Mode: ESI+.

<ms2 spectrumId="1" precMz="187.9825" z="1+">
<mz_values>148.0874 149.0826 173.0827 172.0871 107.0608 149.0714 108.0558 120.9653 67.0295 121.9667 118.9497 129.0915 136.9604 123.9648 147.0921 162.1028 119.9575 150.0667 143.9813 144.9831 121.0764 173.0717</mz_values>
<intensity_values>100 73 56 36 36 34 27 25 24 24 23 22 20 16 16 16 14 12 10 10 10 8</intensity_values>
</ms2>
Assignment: Unknown. RT = 442 s

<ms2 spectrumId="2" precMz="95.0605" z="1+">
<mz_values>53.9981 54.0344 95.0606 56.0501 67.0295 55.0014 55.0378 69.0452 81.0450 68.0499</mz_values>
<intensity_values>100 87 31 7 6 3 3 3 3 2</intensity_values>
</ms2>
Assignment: The ion is C5H7N2+. RT = 446 s

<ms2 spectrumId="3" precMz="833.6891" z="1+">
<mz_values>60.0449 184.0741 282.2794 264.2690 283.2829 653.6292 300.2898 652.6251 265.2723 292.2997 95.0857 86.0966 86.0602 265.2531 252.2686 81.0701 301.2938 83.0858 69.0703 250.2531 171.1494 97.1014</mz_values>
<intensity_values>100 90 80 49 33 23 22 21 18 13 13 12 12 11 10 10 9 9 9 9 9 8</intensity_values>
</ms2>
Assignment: By mass alone: 97.1014 C7H13+, 95.0857 C7H11+, 86.0966 C5H12N+, 86.0602 C4H8NO+, 83.0858 C6H11+, 81.0701 C6H9+, 69.0703 C5H9+, 60.0449 C2H6NO+. RT = 457 s

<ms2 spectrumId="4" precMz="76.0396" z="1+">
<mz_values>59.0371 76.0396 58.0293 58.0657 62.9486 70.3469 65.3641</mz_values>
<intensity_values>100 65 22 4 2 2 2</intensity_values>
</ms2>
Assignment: Ion formula probably C2H6NO2+. Estimated probability 0.67. RT = 447 s.
Peak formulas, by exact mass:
58.0293 = C2H4NO+ loss of H2O
76.0396 = C2H6NO2+ precursor
Chance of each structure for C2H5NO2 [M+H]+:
N,N-dihydroxyethenamine, C=CN(O)O 11%
Glycine, NCC(=O)O 8%
Nitroethane, CC[N+](=O)[O-] 6%
2-hydroxyacetamide, NC(=O)CO 5%
Acetohydroxamic acid, CC(=O)NO 4%
other 66%

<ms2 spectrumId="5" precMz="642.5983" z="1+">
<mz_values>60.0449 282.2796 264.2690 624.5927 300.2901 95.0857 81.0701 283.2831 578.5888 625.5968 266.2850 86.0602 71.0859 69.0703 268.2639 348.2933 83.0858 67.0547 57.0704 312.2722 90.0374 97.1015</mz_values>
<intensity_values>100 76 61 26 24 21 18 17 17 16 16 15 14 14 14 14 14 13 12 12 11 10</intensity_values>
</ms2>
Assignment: By mass alone: 97.1015 C7H13+, 95.0857 C7H11+, 86.0602 C4H8NO+, 83.0858 C6H11+, 81.0701 C6H9+, 71.0859 C5H11+, 69.0703 C5H9+, 67.0547 C5H7+, 60.0449 C2H6NO+, 57.0704 C4H9+. RT = 444 s

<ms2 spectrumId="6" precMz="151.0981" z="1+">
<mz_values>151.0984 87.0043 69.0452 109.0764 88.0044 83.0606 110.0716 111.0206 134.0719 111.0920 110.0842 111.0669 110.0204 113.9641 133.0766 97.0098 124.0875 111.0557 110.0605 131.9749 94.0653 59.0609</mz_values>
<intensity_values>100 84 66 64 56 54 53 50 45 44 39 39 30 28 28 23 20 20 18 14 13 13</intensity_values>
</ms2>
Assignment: Precursor loses NH3 to 134.0719, HCN to 124.0875. By mass alone: 134.0719 C7H8N3+, 124.0875 C6H10N3+, 111.0669 C4H7N4+, 110.0716 C5H8N3+, 110.0605 C6H8NO+, 109.0764 C6H9N2+, 94.0653 C6H8N+, 83.0606 C4H7N2+, 69.0452 C3H5N2+. RT = 461 s

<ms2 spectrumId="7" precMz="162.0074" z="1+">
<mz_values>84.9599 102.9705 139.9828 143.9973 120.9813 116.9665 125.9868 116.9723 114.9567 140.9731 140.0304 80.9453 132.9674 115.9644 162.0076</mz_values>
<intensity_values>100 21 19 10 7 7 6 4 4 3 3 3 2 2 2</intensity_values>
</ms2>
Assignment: Likely inorganic or metal-containing ion. Estimated probability 0.80. RT = 485 s

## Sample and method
Species: Mus musculus
Acquired on: Q Exactive
Study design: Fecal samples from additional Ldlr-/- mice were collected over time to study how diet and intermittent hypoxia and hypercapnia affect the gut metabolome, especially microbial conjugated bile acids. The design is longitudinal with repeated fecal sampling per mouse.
Run details: material: feces
Project: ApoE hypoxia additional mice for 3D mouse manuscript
Keywords: bile acids, murine
